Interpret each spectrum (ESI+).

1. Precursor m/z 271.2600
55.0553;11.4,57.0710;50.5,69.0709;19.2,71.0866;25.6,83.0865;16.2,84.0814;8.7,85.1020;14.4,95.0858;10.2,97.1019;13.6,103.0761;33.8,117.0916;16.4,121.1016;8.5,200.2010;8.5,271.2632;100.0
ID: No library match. No confident formula. Small ions: 71.0866 C5H11+, 69.0709 C5H9+. tR 43.2 min.

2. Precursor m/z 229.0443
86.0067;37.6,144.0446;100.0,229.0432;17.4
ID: Main product ions: 144.0446 C9H6NO+, 86.0067 C3H4NS+. Tentatively Indothiazinone, O=C(c1nccs1)c1c[nH]c2ccccc12 (C12H8N2OS, [M+H]+). tR 43.2 min.
Ranked candidates for C12H8N2OS [M+H]+: 0.54 Indothiazinone, O=C(c1nccs1)c1c[nH]c2ccccc12; 0.46 something else

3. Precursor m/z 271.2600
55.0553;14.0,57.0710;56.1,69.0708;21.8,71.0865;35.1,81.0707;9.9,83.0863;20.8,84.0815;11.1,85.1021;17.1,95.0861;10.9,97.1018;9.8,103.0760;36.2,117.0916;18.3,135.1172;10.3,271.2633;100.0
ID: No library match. No confident formula. Small ions: 71.0865 C5H11+, 69.0708 C5H9+. tR 43.3 min.

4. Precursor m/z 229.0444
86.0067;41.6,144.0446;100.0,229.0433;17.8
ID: Main product ions: 144.0446 C9H6NO+, 86.0067 C3H4NS+. Tentatively Indothiazinone, O=C(c1nccs1)c1c[nH]c2ccccc12 (C12H8N2OS, [M+H]+). Likely class: Indoles and derivatives. tR 43.3 min.
Ranked candidates for C12H8N2OS [M+H]+: 0.54 Indothiazinone, O=C(c1nccs1)c1c[nH]c2ccccc12; 0.46 something else

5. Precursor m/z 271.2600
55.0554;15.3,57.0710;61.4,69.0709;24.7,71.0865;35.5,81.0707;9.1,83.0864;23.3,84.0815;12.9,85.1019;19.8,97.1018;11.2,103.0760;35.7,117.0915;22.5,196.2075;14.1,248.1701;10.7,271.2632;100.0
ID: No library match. No confident formula. Small ions: 71.0865 C5H11+, 69.0709 C5H9+. tR 43.3 min.

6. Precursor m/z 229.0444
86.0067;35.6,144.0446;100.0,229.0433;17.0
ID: Fragments: 144.0446 C9H6NO+, 86.0067 C3H4NS+. Tentatively Indothiazinone, O=C(c1nccs1)c1c[nH]c2ccccc12 (C12H8N2OS, [M+H]+). Likely class: Indoles and derivatives. tR 43.3 min.
Ranked candidates for C12H8N2OS [M+H]+: 0.54 Indothiazinone, O=C(c1nccs1)c1c[nH]c2ccccc12; 0.46 something else

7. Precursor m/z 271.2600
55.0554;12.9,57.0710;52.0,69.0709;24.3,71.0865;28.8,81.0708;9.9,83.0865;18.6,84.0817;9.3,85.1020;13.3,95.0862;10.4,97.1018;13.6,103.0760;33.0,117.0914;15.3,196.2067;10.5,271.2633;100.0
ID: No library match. No confident formula. Small ions: 71.0865 C5H11+, 69.0709 C5H9+. tR 43.3 min.

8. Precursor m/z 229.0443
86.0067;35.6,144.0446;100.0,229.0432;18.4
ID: Assigned ions: 144.0446 C9H6NO+, 86.0067 C3H4NS+. Likely formula C12H8N2OS ([M+H]+, ion C12H9N2OS+). tR 43.3 min.
Ranked candidates for C12H8N2OS [M+H]+: 0.39 Indothiazinone, O=C(c1nccs1)c1c[nH]c2ccccc12; 0.13 2-(1-benzofuran-3-yl)-1H-pyrimidine-6-thione, S=c1ccnc(-c2coc3ccccc23)[nH]1; 0.48 something else

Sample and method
Sample origin: Streptomyces coelicolor
MS platform: Diones UltiMate 3000
Study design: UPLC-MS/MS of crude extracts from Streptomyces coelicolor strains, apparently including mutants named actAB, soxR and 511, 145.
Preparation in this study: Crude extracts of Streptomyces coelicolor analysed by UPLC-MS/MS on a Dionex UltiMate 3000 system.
Dataset: Streptomyces data August 2019
Repository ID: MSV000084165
